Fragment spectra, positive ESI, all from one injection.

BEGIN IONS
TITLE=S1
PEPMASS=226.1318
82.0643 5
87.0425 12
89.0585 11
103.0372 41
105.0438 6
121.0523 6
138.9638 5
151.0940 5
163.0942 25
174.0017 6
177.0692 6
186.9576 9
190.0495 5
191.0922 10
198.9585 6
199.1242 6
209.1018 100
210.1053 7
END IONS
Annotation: Small ions: 105.0438 C6H5N2+, 89.0585 C4H9O2+. It comes off at 0.9 min.

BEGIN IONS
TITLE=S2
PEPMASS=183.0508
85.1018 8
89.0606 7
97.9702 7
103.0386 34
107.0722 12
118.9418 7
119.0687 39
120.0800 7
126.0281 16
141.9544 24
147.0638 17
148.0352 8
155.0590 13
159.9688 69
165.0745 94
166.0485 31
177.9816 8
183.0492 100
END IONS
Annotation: Best ion formula, uncertain: C6H7N4O3+. This scan alone may not settle the call. Much of the strong signal is not assigned to this ion. It comes off at 0.5 min.

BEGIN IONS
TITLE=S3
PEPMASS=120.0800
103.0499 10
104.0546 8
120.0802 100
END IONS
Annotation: Best ion formula, uncertain: C8H10N+. Possibly formed in the source. It comes off at 0.6 min.

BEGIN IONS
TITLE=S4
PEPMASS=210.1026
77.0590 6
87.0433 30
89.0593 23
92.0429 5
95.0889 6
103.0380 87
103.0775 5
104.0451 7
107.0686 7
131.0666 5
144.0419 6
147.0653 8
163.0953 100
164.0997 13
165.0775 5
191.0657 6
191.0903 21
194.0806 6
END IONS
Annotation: Unassigned. It comes off at 0.9 min.

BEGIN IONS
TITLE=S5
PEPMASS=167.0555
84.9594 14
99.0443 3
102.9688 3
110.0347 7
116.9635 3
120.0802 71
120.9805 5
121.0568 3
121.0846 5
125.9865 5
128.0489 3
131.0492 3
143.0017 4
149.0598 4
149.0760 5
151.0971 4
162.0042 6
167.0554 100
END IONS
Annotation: Best ion formula, uncertain: C6H7N4O2+. This scan alone may not settle the call. It comes off at 0.6 min.

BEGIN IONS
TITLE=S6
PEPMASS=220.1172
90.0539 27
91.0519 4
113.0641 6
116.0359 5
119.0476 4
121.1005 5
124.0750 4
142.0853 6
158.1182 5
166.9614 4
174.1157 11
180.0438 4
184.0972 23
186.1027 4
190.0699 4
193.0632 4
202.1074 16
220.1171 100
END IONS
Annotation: Likely formula C9H17NO5 ([M+H]+, ion C9H18NO5+). It comes off at 0.8 min.
Peak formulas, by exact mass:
90.0539 C3H8NO2+
119.0476 C8H7O+
124.0750 C7H10NO+
142.0853 C7H12NO2+
184.0972 C9H14NO3+
190.0699 C7H12NO5+
202.1074 C9H16NO4+
220.1171 C9H18NO5+ precursor
Ranked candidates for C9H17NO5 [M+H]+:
pantothenic acid, CC(C)(CO)C(O)C(=O)NCCC(=O)O: 35%
2-[(2,4-dihydroxy-3,3-dimethylbutanoyl)amino]propanoic acid, CC(NC(=O)C(O)C(C)(C)CO)C(=O)O: 4%
something else: 61%

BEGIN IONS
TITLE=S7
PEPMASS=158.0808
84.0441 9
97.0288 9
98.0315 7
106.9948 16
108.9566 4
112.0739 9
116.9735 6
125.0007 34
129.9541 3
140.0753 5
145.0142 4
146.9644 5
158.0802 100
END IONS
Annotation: Likely formula C7H11NO3 ([M+H]+, ion C7H12NO3+). It comes off at 0.7 min.

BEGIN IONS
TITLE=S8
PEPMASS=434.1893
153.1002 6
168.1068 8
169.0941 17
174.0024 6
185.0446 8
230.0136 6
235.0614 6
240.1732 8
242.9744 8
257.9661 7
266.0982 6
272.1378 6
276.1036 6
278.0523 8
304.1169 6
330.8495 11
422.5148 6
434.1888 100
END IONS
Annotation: Best ion formula, uncertain: C25H28N3O2S+. This scan alone may not settle the call. It comes off at 0.7 min.

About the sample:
Sample origin: Homo sapiens
Acquired on: maXis
Study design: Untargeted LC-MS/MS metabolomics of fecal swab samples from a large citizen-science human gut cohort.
Material: feces
Clinical group: healthy
Extract: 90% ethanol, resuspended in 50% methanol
Title: AmericanGut3K dataset
Tags: Fecal
Repository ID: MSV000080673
